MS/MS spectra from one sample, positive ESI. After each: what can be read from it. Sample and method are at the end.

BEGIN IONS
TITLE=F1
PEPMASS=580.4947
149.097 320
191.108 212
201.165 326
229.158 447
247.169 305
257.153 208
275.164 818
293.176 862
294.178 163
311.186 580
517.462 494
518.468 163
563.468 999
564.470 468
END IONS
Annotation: Mass differences fit NH3 to 563.468. Ion C35H66NO5+, likely [M+NH4]+ of C35H62O5; structure open. It comes off at 12.4 min.

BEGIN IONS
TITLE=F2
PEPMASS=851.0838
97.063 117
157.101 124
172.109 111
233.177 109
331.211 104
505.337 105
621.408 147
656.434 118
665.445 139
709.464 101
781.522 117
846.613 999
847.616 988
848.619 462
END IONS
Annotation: By mass alone: 157.101 C12H13+. No confident formula. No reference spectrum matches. It comes off at 12.3 min.

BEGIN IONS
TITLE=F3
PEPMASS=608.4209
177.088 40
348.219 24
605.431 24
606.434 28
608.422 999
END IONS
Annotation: Best ion formula, uncertain: C36H60NNaO3P+. This ion alone may not settle the call. It comes off at 12.1 min.

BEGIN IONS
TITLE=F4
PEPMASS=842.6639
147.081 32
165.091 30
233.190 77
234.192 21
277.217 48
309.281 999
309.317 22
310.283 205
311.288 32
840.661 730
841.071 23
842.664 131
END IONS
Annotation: Best ion formula, uncertain: C48H90NO10+. The selected precursor is its M+2 isotope peak. It comes off at 12.2 min.

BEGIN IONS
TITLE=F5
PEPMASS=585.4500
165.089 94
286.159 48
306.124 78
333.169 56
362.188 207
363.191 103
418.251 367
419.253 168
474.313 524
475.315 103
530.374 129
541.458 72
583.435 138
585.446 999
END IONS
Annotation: Mass differences fit CO2 to 541.458. No confident formula. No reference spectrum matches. It comes off at 12.1 min.

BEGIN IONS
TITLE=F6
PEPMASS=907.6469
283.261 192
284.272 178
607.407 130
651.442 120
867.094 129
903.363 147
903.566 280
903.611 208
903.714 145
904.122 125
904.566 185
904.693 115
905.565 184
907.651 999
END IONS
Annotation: Composition C50H92NaO12+; not identified further. This ion alone may not settle the call. Much of the strong signal is not assigned to this ion. It comes off at 12.0 min.

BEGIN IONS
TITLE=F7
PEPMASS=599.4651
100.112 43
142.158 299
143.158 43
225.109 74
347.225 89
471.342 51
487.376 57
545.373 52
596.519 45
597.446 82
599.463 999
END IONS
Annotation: By mass alone: 142.158 C9H20N+, 100.112 C6H14N+. Ranked ion formulas (unconfirmed): C33H63N2O7+ 0.12. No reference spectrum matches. It comes off at 12.0 min.

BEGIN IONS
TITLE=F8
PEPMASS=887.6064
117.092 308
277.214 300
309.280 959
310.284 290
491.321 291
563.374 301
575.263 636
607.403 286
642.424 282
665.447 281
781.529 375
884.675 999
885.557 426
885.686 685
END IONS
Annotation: By mass alone: 117.092 C6H13O2+. No confident formula. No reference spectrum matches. It comes off at 12.3 min.

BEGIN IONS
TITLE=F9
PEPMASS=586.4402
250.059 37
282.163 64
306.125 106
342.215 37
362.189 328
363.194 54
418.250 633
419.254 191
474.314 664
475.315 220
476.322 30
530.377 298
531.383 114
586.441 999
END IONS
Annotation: Mass differences fit C4H8 to 530.377. Assigned ions: 530.377 C32H53NO3P+, 474.314 C28H45NO3P+, 418.250 C24H37NO3P+, 362.189 C20H29NO3P+. Ion C36H61NO3P+, likely [M+H]+ of C36H60NO3P; structure open. Class: Benzene and substituted derivatives. It comes off at 12.1 min.
Structure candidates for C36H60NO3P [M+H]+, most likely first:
- CCCCN(CCCC)P(=O)(Oc1ccc(C(C)(C)C)cc1C(C)(C)C)Oc1ccc(C(C)(C)C)cc1C(C)(C)C (in silico): 11%
- CC(C)(C)c1cc(C(C)(C)C)c(OP(N)(=O)Oc2c(C(C)(C)C)cc(C(C)(C)C)cc2C(C)(C)C)c(C(C)(C)C)c1 (in silico): 3%
- something else: 86%

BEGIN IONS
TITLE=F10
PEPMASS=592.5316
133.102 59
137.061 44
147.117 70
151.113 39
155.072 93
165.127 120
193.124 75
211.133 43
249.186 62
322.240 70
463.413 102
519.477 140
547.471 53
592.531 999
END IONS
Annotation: Mass differences fit C2H7N to 547.471. By mass alone: 147.117 C11H15+. No confident formula. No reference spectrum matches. It comes off at 12.2 min.

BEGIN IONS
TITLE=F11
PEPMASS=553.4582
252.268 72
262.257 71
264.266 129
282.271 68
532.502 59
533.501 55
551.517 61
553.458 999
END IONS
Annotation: Best ion formula, uncertain: C32H61N2O5+. It comes off at 12.5 min.

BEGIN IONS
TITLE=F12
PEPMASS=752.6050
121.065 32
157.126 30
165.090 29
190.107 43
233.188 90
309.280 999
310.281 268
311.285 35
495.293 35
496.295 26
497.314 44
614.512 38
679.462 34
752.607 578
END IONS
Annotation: Assigned ions: 309.280 C20H37O2+, 233.188 C16H25O+, 190.107 C8H16NO4+. Ion C44H82NO8+, likely [M+NH4]+ of C44H78O8; structure open. Class: Benzene and substituted derivatives. It comes off at 12.4 min.
Structure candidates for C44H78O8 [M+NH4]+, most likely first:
- CCCCCCCCC=CCCCCCCCC(=O)OCCOCCOCCOCCOCCOCCOc1ccc(CCCCCCCC)cc1 (in silico): 20%
- something else: 80%

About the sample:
Sample origin: Cyanobacteria
Mass spectrometer: maXis
Data set: Cyanobacteria Plate 32 33 34
